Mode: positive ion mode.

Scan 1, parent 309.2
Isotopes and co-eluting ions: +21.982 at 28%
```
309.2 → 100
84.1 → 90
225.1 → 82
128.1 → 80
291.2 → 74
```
Composition C12H25N2O7+; not identified further. This scan alone may not settle the call. Observed at 938 s. Collision energy 20.

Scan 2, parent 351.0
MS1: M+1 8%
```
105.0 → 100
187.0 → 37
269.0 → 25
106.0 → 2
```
Likely salt cluster ion: C8H12O8Na5+. Observed at 1030 s. Collision energy 20.

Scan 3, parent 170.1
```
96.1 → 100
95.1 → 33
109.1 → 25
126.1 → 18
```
Ion formula probably C7H12N3O2+. This scan alone may not settle the call. Observed at 829 s. Collision energy 20.

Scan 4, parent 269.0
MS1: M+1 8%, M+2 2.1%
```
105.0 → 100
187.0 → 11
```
Likely salt cluster ion: C6H9O6Na4+. Observed at 1026 s. Collision energy 20.

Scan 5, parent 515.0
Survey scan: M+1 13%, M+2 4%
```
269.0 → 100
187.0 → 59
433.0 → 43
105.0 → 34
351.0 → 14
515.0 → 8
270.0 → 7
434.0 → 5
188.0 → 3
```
Likely salt cluster ion: C12H18O12Na7+. Observed at 1029 s. Collision energy 20.

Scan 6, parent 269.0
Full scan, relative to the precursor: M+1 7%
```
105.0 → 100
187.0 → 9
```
Likely salt cluster ion: C6H9O6Na4+. Observed at 1029 s. Collision energy 20.

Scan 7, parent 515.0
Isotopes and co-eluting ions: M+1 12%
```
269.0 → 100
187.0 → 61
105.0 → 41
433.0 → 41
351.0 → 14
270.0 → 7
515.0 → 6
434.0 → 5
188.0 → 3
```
Likely salt cluster ion: C12H18O12Na7+. Observed at 1027 s. Collision energy 20.

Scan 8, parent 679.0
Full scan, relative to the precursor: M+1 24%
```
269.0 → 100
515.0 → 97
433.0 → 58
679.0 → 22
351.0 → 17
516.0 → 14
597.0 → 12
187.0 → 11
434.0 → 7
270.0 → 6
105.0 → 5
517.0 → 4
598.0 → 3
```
Likely salt cluster ion: C16H24O16Na9+. Observed at 1031 s. Collision energy 20.

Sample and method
Organism: Homo sapiens
Acquired on: Bruker Impact II QqTOF
Study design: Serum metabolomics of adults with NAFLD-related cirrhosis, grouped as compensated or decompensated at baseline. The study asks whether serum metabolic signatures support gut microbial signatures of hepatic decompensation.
Material: serum
Method: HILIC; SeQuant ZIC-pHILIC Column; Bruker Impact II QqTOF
Clinical group: compensated NAFLD-related cirrhosis
Sample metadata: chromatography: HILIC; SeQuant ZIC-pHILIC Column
Project: Cirrhosis-related metabolomics study
